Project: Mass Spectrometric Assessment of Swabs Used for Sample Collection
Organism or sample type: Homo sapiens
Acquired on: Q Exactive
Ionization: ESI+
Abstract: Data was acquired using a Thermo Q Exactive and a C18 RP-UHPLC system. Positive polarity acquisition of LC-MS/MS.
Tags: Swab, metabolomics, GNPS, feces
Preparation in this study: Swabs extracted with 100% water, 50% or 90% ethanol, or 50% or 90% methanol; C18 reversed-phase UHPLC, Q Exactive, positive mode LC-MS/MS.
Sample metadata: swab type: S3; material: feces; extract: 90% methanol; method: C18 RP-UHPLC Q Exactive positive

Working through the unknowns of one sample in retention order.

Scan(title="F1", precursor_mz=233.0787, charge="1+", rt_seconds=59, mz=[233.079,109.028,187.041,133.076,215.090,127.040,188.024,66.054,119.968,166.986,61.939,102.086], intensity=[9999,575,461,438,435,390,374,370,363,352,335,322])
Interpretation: Ion formula probably C11H14NaO4+. This scan alone may not settle the call.

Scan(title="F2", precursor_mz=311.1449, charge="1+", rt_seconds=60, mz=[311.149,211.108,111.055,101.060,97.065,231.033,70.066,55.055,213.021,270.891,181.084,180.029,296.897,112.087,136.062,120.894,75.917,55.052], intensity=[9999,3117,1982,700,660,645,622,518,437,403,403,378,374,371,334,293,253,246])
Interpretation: Low-mass fragments fit 111.055 C5H7N2O+, 101.060 C5H9O2+, 97.065 C6H9O+, 70.066 C4H8N+, 55.055 C4H7+. Possible markers: 70.066 (proline immonium). Ranked ion formulas (unconfirmed): C11H23N2O8+ (score 0.30, explains 51%).

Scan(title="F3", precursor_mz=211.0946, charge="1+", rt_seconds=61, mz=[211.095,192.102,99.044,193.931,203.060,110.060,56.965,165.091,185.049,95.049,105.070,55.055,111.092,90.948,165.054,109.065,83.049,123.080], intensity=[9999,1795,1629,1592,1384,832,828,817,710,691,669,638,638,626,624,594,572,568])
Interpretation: Neutral losses: C2H6O to 165.054. Ion formula probably C9H16NaO4+. This spectrum alone may not be enough to confirm it.

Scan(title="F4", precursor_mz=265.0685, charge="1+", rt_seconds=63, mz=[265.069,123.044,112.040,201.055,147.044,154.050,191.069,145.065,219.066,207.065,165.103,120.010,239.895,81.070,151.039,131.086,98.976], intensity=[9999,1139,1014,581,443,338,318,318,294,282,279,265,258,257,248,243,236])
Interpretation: Neutral losses: C2H2O3 to 191.069. Ion formula probably C11H14NaO6+. This ion alone may not settle the call.

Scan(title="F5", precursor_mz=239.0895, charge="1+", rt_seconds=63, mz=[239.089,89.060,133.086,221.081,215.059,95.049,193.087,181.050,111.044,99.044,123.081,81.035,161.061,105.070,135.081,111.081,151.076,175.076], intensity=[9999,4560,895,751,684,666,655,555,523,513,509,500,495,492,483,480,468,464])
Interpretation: Neutral losses: H2O to 221.081. C10H16NaO5+; most likely C10H16O5 as [M+Na]+. No structure assigned. This scan alone may not settle the call.

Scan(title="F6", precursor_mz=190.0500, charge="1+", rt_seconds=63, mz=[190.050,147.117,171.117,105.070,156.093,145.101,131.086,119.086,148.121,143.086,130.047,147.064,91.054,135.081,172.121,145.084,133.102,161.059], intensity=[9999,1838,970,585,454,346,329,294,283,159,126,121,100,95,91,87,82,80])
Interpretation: Ion formula probably C10H8NO3+. This spectrum alone may not be enough to confirm it.

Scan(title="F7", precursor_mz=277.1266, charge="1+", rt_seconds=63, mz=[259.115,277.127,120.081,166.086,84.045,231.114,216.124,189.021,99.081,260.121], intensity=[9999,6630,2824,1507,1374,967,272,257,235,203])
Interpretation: Neutral losses: H2O to 259.115. Low-mass fragments fit 120.081 C8H10N+, 84.045 C4H6NO+. Possible markers: 120.081 (phenylalanine immonium).

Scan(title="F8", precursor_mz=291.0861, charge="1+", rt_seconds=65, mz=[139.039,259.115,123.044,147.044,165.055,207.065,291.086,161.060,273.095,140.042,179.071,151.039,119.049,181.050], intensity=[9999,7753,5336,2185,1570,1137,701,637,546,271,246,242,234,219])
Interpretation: Fragments: 207.065 C11H11O4+, 165.055 C9H9O3+, 161.060 C10H9O2+, 147.044 C9H7O2+, 139.039 C7H7O3+, 123.044 C7H7O2+. Likely epicatechin, Oc1cc(O)c2c(c1)OC(c1ccc(O)c(O)c1)C(O)C2 (C15H14O6, [M+H]+). Likely class: Flavonoids.
Candidates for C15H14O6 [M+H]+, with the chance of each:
81% epicatechin, Oc1cc(O)c2c(c1)OC(c1ccc(O)c(O)c1)C(O)C2
19% none of these

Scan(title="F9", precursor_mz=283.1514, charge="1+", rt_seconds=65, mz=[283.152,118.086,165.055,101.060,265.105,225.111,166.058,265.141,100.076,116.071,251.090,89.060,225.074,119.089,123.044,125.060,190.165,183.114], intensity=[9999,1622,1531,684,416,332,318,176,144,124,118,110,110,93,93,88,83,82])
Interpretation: Neutral losses: H2O to 265.141. Ion formula probably C13H24NaO5+. This spectrum alone may not be enough to confirm it.

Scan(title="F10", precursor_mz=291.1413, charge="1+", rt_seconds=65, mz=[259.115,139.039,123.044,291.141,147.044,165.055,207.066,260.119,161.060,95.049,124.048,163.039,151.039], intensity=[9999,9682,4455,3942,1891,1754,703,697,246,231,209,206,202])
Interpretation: Neutral losses: CH4O to 259.115. Ion formula probably C11H24NaO7+. This ion alone may not settle the call.

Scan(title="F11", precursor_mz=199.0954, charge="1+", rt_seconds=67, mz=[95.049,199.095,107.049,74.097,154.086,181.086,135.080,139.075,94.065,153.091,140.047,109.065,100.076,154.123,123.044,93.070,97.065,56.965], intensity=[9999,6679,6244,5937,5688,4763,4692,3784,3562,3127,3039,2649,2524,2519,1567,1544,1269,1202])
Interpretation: Neutral losses: H2O to 181.086, CH2O2 to 153.091, C2H4O2 to 139.075, CH2O2 + H2O to 135.080. Low-mass fragments fit 154.086 C8H12NO2+, 135.080 C9H11O+, 107.049 C7H7O+, 95.049 C6H7O+, 94.065 C6H8N+.

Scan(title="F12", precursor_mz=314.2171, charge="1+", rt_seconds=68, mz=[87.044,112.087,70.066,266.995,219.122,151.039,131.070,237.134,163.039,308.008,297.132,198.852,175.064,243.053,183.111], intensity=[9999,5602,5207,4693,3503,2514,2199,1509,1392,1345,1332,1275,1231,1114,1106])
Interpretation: Low-mass fragments fit 112.087 C5H10N3+, 87.044 C4H7O2+, 70.066 C4H8N+. Possible markers: 70.066 (proline immonium).

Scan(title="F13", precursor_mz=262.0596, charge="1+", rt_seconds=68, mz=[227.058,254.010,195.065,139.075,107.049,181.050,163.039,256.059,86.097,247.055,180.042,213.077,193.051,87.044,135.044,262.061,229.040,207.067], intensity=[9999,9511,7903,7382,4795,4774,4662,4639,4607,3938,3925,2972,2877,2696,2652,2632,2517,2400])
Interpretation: Low-mass fragments fit 107.049 C7H7O+, 87.044 C4H7O2+, 86.097 C5H12N+. Possible markers: 86.097 (leucine or isoleucine immonium).

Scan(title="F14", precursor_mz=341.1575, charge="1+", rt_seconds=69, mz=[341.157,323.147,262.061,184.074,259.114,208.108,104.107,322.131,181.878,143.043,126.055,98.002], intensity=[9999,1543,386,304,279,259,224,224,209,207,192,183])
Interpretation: Neutral losses: H2O to 323.147. Low-mass fragments fit 126.055 C6H8NO2+, 104.107 C5H14NO+.

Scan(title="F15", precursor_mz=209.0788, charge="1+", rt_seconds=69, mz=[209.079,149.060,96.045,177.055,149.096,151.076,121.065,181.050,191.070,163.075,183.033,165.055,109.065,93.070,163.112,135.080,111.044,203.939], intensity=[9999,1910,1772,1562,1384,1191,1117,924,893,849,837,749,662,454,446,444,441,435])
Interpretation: Ion formula probably C9H14NaO4+. This scan alone may not settle the call.

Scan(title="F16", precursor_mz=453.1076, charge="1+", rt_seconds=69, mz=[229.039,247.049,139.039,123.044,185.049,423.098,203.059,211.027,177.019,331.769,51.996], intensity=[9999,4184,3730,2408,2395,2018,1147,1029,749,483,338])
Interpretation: Neutral losses: CH2O to 423.098. Low-mass fragments fit 139.039 C7H7O3+, 123.044 C7H7O2+.

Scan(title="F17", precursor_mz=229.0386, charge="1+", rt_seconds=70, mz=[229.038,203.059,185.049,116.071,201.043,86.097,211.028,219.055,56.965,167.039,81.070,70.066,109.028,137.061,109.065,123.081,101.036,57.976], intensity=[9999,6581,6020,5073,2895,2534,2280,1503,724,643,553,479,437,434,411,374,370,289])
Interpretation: Likely metal adduct ion. This scan alone may not settle the call.

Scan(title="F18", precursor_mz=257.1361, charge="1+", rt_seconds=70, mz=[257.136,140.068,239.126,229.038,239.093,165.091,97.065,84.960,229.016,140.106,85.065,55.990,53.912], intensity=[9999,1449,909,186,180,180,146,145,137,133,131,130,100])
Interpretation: Neutral losses: H2O to 239.126. Low-mass fragments fit 85.065 C5H9O+.

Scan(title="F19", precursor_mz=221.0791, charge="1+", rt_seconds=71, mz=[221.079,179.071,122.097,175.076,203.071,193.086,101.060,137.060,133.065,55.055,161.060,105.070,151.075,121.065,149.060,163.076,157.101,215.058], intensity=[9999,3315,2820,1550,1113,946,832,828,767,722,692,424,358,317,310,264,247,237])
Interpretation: Low-mass fragments fit 121.065 C8H9O+, 105.070 C8H9+, 101.060 C5H9O2+, 55.055 C4H7+.

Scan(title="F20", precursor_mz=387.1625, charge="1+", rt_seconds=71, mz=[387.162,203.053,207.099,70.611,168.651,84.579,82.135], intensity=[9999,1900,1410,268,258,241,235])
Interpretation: Neutral losses: C6H12O6 to 207.099. C16H28NaO9+; most likely C16H28O9 as [M+Na]+. No structure assigned.

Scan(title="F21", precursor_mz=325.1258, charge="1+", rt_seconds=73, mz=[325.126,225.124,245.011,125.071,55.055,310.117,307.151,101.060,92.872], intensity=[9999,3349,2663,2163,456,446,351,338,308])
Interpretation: Low-mass fragments fit 125.071 C6H9N2O+, 101.060 C5H9O2+, 55.055 C4H7+.

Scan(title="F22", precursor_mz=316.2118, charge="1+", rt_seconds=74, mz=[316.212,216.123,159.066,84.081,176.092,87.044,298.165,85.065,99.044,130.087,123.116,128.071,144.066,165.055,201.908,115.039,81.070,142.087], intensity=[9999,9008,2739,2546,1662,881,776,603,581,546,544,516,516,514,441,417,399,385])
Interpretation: Peaks explained: 216.123 C10H18NO4+, 176.092 C7H14NO4+, 159.066 C7H11O4+, 84.081 C5H10N+. Tentatively COC(=O)CCC(=O)OCCN1C(C)(C)CC(O)CC1(C)C (C16H29NO5, [M+H]+).
Candidates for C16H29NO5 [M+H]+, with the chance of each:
63% COC(=O)CCC(=O)OCCN1C(C)(C)CC(O)CC1(C)C
6% C=C(CC(=O)OC)OOCCN1C(C)(C)CC(O)CC1(C)C
3% COC(=O)CCC(=O)OCCN1C(C)(C)CCC(O)C1(C)C
28% none of these

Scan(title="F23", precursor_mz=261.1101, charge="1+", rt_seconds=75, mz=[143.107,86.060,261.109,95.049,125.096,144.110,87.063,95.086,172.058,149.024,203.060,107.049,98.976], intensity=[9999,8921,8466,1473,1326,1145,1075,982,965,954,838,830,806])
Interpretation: Low-mass fragments fit 143.107 C8H15O2+, 107.049 C7H7O+, 95.086 C7H11+, 95.049 C6H7O+, 86.060 C4H8NO+.

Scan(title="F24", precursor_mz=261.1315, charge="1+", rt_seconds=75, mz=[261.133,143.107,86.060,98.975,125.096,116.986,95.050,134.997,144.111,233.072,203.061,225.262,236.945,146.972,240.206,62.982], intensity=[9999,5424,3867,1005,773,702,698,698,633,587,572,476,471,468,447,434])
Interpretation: Low-mass fragments fit 143.107 C8H15O2+, 95.050 C6H7O+, 86.060 C4H8NO+.

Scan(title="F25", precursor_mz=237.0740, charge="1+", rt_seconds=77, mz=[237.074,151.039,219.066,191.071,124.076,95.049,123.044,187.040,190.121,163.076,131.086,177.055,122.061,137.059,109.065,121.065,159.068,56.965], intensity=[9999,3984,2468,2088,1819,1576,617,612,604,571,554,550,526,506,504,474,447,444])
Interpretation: Ion formula probably C10H14NaO5+. This ion alone may not settle the call.
